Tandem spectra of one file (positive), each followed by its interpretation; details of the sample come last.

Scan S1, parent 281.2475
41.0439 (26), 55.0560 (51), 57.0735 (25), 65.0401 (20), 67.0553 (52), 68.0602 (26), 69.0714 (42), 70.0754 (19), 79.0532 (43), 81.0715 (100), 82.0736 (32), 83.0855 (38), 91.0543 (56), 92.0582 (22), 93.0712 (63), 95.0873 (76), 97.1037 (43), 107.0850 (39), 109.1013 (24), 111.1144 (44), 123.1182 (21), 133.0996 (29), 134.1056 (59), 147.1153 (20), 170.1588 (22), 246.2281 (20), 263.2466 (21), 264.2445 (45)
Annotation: Ion formula C18H33O2+; adduct and structure open. Some main peaks are unassigned, so the spectrum may be mixed. Retention time: 7.4 min.

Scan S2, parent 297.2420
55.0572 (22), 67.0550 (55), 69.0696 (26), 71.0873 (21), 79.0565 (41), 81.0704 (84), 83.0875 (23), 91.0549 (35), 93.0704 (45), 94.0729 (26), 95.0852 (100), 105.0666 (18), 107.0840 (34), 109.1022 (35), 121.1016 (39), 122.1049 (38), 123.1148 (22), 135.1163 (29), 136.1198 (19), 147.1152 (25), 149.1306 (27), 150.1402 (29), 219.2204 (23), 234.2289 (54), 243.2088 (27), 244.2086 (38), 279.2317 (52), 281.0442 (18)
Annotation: Ion formula C18H33O3+; adduct and structure open. Some main peaks are unassigned, so the spectrum may be mixed. Retention time: 7.4 min.

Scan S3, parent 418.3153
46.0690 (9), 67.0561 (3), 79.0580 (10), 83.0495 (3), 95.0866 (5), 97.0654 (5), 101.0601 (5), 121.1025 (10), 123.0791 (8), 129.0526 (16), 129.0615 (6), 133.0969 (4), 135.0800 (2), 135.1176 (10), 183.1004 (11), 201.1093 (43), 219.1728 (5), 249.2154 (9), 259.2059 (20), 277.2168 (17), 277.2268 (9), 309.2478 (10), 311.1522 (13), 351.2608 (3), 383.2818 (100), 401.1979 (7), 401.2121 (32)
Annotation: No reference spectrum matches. Formula: undetermined. By mass alone: 135.1176 C10H15+, 121.1025 C9H13+, 95.0866 C7H11+. Retention time: 7.5 min.

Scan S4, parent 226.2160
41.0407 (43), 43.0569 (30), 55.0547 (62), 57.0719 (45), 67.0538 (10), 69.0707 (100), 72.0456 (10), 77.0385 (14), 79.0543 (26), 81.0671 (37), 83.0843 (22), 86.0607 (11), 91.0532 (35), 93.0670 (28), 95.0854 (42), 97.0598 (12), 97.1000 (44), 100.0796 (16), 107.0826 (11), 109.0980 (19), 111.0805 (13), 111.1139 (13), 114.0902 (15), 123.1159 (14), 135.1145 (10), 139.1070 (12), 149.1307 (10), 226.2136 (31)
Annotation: Likely formula C14H27NO ([M+H]+, ion C14H28NO+). (p = 0.88). Retention time: 7.5 min.
Fragment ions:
  55.0547 C4H7+ (loss of C10H21NO)
  67.0538 C5H7+ (loss of C9H21NO)
  69.0707 C5H9+ (loss of C9H19NO)
  72.0456 C3H6NO+ (loss of C11H22)
  77.0385 C6H5+ (loss of C8H23NO)
  79.0543 C6H7+ (loss of C8H21NO)
  83.0843 C6H11+ (loss of C8H17NO)
  86.0607 C4H8NO+ (loss of C10H20)
  91.0532 C7H7+ (loss of C7H21NO)
  95.0854 C7H11+ (loss of C7H17NO)
  97.1000 C7H13+ (loss of C7H15NO)
  111.0805 C7H11O+ (loss of C7H17N)
  114.0902 C6H12NO+ (loss of C8H16)
  123.1159 C9H15+ (loss of C5H13NO)

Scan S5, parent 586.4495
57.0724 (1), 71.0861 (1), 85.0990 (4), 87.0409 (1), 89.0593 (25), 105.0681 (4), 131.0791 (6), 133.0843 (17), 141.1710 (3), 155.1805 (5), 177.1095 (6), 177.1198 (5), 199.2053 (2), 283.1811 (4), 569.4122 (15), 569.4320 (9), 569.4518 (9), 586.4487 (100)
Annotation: Ion formula C29H64NO10+; adduct and structure open. This scan alone may not settle the call. Retention time: 7.5 min.

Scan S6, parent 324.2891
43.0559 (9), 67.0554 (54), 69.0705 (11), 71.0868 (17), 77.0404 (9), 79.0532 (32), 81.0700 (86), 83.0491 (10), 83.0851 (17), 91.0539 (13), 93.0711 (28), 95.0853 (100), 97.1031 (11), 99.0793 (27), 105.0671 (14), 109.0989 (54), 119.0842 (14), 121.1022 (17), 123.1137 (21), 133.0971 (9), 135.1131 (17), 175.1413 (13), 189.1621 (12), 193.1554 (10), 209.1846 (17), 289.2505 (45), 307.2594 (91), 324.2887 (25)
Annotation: Likely formula C20H34O2 ([M+NH4]+, ion C20H38NO2+). (p = 0.83). Retention time: 7.5 min.
Fragment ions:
  67.0554 C5H7+
  69.0705 C5H9+
  71.0868 C5H11+
  79.0532 C6H7+
  81.0700 C6H9+
  83.0491 C5H7O+
  83.0851 C6H11+
  91.0539 C7H7+
  93.0711 C7H9+
  95.0853 C7H11+
  99.0793 C6H11O+
  119.0842 C9H11+
  121.1022 C9H13+
  289.2505 C20H33O+ (loss of H2O + NH3)
  324.2887 C20H38NO2+ (precursor)

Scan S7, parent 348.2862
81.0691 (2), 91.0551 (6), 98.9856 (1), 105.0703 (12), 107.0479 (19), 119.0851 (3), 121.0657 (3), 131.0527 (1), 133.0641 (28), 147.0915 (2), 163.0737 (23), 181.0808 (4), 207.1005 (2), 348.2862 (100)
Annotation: Best ion formula, uncertain: C20H39NNaO2+. This ion alone may not settle the call. (p = 0.63). Retention time: 7.5 min.
Fragment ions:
  91.0551 C7H7+
  105.0703 C8H9+
  119.0851 C9H11+
  121.0657 C8H9O+
  163.0737 C8H12NaO2+ (loss of C12H27N)
  348.2862 C20H39NNaO2+ (precursor)

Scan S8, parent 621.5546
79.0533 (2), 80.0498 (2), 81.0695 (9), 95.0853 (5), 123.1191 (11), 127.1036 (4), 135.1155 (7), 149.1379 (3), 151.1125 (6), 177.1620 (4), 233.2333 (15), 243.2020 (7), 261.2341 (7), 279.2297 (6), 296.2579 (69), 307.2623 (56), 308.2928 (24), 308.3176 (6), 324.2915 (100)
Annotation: Best ion formula, uncertain: C38H73N2O4+. (p = 0.52). Retention time: 7.5 min.
Fragment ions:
  81.0695 C6H9+
  95.0853 C7H11+
  135.1155 C10H15+
  151.1125 C10H15O+
  261.2341 C17H29N2+
  296.2579 C18H34NO2+
  308.2928 C20H38NO+
  324.2915 C20H38NO2+

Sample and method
Source given for the study: unidentified soil organisms
Mass spectrometer: TripleTOF 5600
Method: positive mode, TripleTOF 5600
Material: soil
Title: Nitrogen deposition soil samples
